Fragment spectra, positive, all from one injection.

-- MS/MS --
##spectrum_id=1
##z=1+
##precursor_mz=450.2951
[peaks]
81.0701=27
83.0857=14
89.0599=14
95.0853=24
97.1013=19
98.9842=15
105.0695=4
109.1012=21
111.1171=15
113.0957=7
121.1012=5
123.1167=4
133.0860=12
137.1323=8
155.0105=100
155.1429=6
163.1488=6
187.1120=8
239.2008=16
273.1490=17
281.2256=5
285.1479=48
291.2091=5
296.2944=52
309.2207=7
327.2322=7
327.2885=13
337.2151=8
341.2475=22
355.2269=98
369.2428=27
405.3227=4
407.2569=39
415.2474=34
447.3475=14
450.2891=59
By mass alone: 163.1488 C12H19+, 137.1323 C10H17+, 121.1012 C9H13+, 111.1171 C8H15+, 109.1012 C8H13+, 97.1013 C7H13+, 95.0853 C7H11+, 89.0599 C4H9O2+, 83.0857 C6H11+, 81.0701 C6H9+. RT 5.2 min.

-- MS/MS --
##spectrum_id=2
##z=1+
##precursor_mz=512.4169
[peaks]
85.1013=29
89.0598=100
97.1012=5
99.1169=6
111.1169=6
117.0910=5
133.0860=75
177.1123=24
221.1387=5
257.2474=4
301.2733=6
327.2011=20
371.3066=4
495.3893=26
Likely Dodecylheptaglycol, CCCCCCCCCCCCOCCOCCOCCOCCOCCOCCOCCO or a close isomer (C26H54O8, [M+NH4]+). RT 5.4 min.
Annotated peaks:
  495.3893 = C26H55O8+ (loss of NH3)
  327.2011 = C14H31O8+
  257.2474 = C16H33O2+
  221.1387 = C10H21O5+
  177.1123 = C8H17O4+
  133.0860 = C6H13O3+
  117.0910 = C6H13O2+
  111.1169 = C8H15+
  99.1169 = C7H15+
  97.1012 = C7H13+
  89.0598 = C4H9O2+
  85.1013 = C6H13+
Structure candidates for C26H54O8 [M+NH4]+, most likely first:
  Dodecylheptaglycol, CCCCCCCCCCCCOCCOCCOCCOCCOCCOCCOCCO, p=70%
  not listed, p=30%

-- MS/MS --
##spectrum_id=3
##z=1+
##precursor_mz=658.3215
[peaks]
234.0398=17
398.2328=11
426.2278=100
Candidate ion formulas, none certain: C35H48NO11+ (100% of fragment height). RT 5.3 min.

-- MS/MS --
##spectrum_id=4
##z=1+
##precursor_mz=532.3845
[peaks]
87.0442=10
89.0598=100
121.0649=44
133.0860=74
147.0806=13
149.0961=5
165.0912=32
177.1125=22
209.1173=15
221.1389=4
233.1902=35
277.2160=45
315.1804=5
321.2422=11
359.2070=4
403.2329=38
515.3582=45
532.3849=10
Likely CC(C)(C)CC(C)(C)c1ccc(OCCOCCOCCOCCOCCOCCOCCO)cc1 (C28H50O8, [M+NH4]+). Likely class: Benzene and substituted derivatives. RT 5.3 min.
Annotated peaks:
  532.3849 = C28H54NO8+ (precursor)
  515.3582 = C28H51O8+ (loss of NH3)
  403.2329 = C20H35O8+ from *c1ccc(OCCOCCOCCOCCOCCOCCOCCO)cc1
  359.2070 = C18H31O7+
  315.1804 = C16H27O6+
  277.2160 = C18H29O2+ from *CCOCCOc1ccc(C(C)(C)CC(C)(C)C)cc1
  233.1902 = C16H25O+ from *CCOc1ccc(C(C)(C)CC(C)(C)C)cc1
  209.1173 = C12H17O3+
  165.0912 = C10H13O2+
  149.0961 = C10H13O+
  147.0806 = C10H11O+
  121.0649 = C8H9O+
  87.0442 = C4H7O2+
Structure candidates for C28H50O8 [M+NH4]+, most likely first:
  CC(C)(C)CC(C)(C)c1ccc(OCCOCCOCCOCCOCCOCCOCCO)cc1, p=78%
  not listed, p=22%

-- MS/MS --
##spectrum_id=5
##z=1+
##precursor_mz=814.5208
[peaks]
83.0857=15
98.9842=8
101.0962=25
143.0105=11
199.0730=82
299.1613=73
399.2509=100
Likely Tri(butoxyethyl)phosphate, CCCCOCCOP(=O)(OCCOCCCC)OCCOCCCC (C18H39O7P, [2M+NH4]+). This ion alone may not settle the call. RT 5.3 min.
Annotated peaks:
  299.1613 = C12H28O6P+ from *OP(=O)(OCCOCCCC)OCCOCCCC
  199.0730 = C6H16O5P+
  143.0105 = C2H8O5P+
  101.0962 = C6H13O+ from *CCOCCCC
  98.9842 = H4O4P+
  83.0857 = C6H11+

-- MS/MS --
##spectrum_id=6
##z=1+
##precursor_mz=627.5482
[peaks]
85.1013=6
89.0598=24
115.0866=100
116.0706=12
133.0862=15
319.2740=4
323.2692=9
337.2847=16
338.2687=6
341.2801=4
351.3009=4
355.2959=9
By mass alone: 116.0706 C5H10NO2+, 115.0866 C5H11N2O+, 89.0598 C4H9O2+, 85.1013 C6H13+. Commonly read as 89.0598 (polyethylene glycol unit), though other structures fit. RT 5.3 min.

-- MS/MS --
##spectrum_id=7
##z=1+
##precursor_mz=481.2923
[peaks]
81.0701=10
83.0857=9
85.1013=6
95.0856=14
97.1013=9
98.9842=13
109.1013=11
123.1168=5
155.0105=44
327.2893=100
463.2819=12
Best ion formula, uncertain: C23H46O8P+. RT 5.3 min.
Annotated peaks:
  463.2819 = C23H44O7P+ (loss of H2O)
  327.2893 = C20H39O3+
  155.0105 = C3H8O5P+
  123.1168 = C9H15+
  109.1013 = C8H13+
  98.9842 = H4O4P+
  97.1013 = C7H13+
  95.0856 = C7H11+
  85.1013 = C6H13+
  83.0857 = C6H11+
  81.0701 = C6H9+

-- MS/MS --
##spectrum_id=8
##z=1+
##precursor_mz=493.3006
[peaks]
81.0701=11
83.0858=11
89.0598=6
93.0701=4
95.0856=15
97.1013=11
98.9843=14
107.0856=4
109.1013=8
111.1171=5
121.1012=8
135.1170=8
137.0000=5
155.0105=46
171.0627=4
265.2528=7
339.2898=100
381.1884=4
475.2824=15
By mass alone: 135.1170 C10H15+, 121.1012 C9H13+, 111.1171 C8H15+, 109.1013 C8H13+, 97.1013 C7H13+, 95.0856 C7H11+, 89.0598 C4H9O2+, 83.0858 C6H11+, 81.0701 C6H9+. RT 5.3 min.

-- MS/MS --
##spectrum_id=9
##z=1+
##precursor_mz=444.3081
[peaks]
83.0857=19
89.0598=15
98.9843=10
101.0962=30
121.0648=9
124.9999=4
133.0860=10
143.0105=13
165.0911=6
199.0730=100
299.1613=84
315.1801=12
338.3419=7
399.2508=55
Likely formula C20H43O7P ([M+NH4]+, ion C20H47NO7P+). RT 5.3 min.
Annotated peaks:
  399.2508 = C18H40O7P+ (loss of C2H7N)
  299.1613 = C12H28O6P+
  199.0730 = C6H16O5P+
  165.0911 = C10H13O2+
  143.0105 = C2H8O5P+
  133.0860 = C6H13O3+
  124.9999 = C2H6O4P+
  121.0648 = C8H9O+
  101.0962 = C6H13O+
  98.9843 = H4O4P+
  89.0598 = C4H9O2+
  83.0857 = C6H11+
Structure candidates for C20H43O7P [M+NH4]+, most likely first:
  CCCCCCOCCOP(=O)(OCCOCCCC)OCCOCCCC (in silico), p=10%
  not listed, p=90%

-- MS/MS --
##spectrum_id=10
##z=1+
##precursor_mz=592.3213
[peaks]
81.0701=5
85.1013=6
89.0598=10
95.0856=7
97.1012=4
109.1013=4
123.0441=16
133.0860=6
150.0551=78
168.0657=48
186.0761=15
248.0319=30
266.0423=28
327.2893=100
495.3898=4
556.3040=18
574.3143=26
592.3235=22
By mass alone: 95.0856 C7H11+, 89.0598 C4H9O2+, 85.1013 C6H13+, 81.0701 C6H9+. Candidate ion formulas, none certain: C28H51NO10P+ (97% of fragment height); C30H46N3O9+ (97% of fragment height). RT 5.2 min.

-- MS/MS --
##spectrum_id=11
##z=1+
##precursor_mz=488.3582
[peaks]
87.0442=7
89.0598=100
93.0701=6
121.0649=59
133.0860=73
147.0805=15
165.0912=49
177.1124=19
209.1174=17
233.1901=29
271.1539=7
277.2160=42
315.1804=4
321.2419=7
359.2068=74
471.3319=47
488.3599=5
Likely CC(C)(C)CC(C)(C)c1ccc(OCCOCCOCCOCCOCCOCCO)cc1 (C26H46O7, [M+NH4]+). RT 5.3 min.
Annotated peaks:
  488.3599 = C26H50NO7+ (precursor)
  471.3319 = C26H47O7+ (loss of NH3)
  359.2068 = C18H31O7+ from *c1ccc(OCCOCCOCCOCCOCCOCCO)cc1
  315.1804 = C16H27O6+
  271.1539 = C14H23O5+
  233.1901 = C16H25O+ from *CCOc1ccc(C(C)(C)CC(C)(C)C)cc1
  209.1174 = C12H17O3+
  165.0912 = C10H13O2+
  147.0805 = C10H11O+
  121.0649 = C8H9O+
  93.0701 = C7H9+
  87.0442 = C4H7O2+
Structure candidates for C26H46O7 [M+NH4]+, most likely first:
  CC(C)(C)CC(C)(C)c1ccc(OCCOCCOCCOCCOCCOCCO)cc1, p=78%
  not listed, p=22%

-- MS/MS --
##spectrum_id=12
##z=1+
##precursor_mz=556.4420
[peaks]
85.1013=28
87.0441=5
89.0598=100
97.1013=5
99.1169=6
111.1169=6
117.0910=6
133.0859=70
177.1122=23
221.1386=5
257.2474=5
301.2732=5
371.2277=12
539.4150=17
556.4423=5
Tentatively Octaethylene glycol monododecyl ether, CCCCCCCCCCCCOCCOCCOCCOCCOCCOCCOCCOCCO or a related isomer (C28H58O9, [M+NH4]+). Likely class: Organooxygen compounds. RT 5.3 min.
Annotated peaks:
  556.4423 = C28H62NO9+ (precursor)
  539.4150 = C28H59O9+ (loss of NH3)
  371.2277 = C16H35O9+
  301.2732 = C18H37O3+
  257.2474 = C16H33O2+
  221.1386 = C10H21O5+
  177.1122 = C8H17O4+
  133.0859 = C6H13O3+
  117.0910 = C6H13O2+
  111.1169 = C8H15+
  99.1169 = C7H15+
  97.1013 = C7H13+
  89.0598 = C4H9O2+
  87.0441 = C4H7O2+
  85.1013 = C6H13+
Structure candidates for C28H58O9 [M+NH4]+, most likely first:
  Octaethylene glycol monododecyl ether, CCCCCCCCCCCCOCCOCCOCCOCCOCCOCCOCCOCCO, p=58%
  not listed, p=42%

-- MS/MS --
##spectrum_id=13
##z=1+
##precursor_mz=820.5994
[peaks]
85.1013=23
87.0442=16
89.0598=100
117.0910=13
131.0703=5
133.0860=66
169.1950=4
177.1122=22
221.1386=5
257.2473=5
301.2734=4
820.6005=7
Likely formula C40H82O15 ([M+NH4]+, ion C40H86NO15+). RT 5.3 min.
Annotated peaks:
  820.6005 = C40H86NO15+ (precursor)
  301.2734 = C18H37O3+
  257.2473 = C16H33O2+
  221.1386 = C10H21O5+
  177.1122 = C8H17O4+
  169.1950 = C12H25+
  133.0860 = C6H13O3+
  131.0703 = C6H11O3+
  117.0910 = C6H13O2+
  89.0598 = C4H9O2+
  87.0442 = C4H7O2+
  85.1013 = C6H13+
Structure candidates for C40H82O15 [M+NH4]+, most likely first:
  CCCCCCCCCCCCOCCOCCOCCOCCOCCOCCOCCOCCOCCOCCOCCOCCOCCOCCO, p=30%
  not listed, p=70%

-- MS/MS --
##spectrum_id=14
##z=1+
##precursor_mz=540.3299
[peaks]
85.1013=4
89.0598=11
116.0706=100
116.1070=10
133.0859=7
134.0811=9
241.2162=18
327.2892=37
By mass alone: 134.0811 C5H12NO3+, 116.0706 C5H10NO2+, 89.0598 C4H9O2+. Candidate ion formulas, none certain: C25H51NO9P+ (98% of fragment height); C32H46NO6+ (98% of fragment height). RT 5.3 min.

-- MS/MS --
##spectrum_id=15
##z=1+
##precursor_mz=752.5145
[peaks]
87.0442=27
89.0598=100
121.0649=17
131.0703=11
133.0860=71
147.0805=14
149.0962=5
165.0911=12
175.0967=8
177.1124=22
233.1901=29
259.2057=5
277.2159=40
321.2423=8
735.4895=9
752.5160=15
Tentatively CC(C)(C)CC(C)(C)c1ccc(OCCOCCOCCOCCOCCOCCOCCOCCOCCOCCOCCOCCO)cc1 (C38H70O13, [M+NH4]+). RT 5.2 min.
Annotated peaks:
  752.5160 = C38H74NO13+ (precursor)
  735.4895 = C38H71O13+ (loss of NH3)
  321.2423 = C20H33O3+
  277.2159 = C18H29O2+
  259.2057 = C18H27O+
  233.1901 = C16H25O+
  177.1124 = C8H17O4+
  175.0967 = C8H15O4+
  165.0911 = C10H13O2+
  149.0962 = C10H13O+
  147.0805 = C10H11O+
  133.0860 = C6H13O3+
  131.0703 = C6H11O3+
  121.0649 = C8H9O+
  89.0598 = C4H9O2+
  87.0442 = C4H7O2+
Structure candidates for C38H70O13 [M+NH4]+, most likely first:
  CC(C)(C)CC(C)(C)c1ccc(OCCOCCOCCOCCOCCOCCOCCOCCOCCOCCOCCOCCO)cc1, p=59%
  CCCCCCCCc1ccc(OCCOCCOCCOCCOCCOCCOCCOCCOCCOCCOCCOCCO)cc1, p=8%
  not listed, p=33%

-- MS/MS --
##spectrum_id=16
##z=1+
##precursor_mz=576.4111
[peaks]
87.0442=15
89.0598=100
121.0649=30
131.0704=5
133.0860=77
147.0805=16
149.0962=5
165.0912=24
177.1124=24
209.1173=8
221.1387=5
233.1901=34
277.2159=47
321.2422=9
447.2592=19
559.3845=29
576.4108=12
Tentatively Anapoe-X-114, CC(C)(C)CC(C)(C)c1ccc(OCCOCCOCCOCCOCCOCCOCCOCCO)cc1 (C30H54O9, [M+NH4]+). RT 5.2 min.
Annotated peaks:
  576.4108 = C30H58NO9+ (precursor)
  559.3845 = C30H55O9+ (loss of NH3)
  447.2592 = C22H39O9+
  277.2159 = C18H29O2+
  233.1901 = C16H25O+
  221.1387 = C10H21O5+
  209.1173 = C12H17O3+
  177.1124 = C8H17O4+
  165.0912 = C10H13O2+
  149.0962 = C10H13O+
  147.0805 = C10H11O+
  133.0860 = C6H13O3+
  131.0704 = C6H11O3+
  121.0649 = C8H9O+
  89.0598 = C4H9O2+
  87.0442 = C4H7O2+
Structure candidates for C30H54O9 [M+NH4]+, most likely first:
  Anapoe-X-114, CC(C)(C)CC(C)(C)c1ccc(OCCOCCOCCOCCOCCOCCOCCOCCO)cc1, p=53%
  CCCCCCCCc1ccc(OCCOCCOCCOCCOCCOCCOCCOCCO)cc1, p=11%
  not listed, p=36%

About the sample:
Sample origin: Amycolatopsis
MS platform: Q-Exactive
Preparation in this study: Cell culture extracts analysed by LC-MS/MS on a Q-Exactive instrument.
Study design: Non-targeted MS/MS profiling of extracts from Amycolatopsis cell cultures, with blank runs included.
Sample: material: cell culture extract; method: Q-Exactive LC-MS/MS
Study: Amycolatopsis Extracts
Tags: Amycolatopsis, LC-MS/MS, extracts
MassIVE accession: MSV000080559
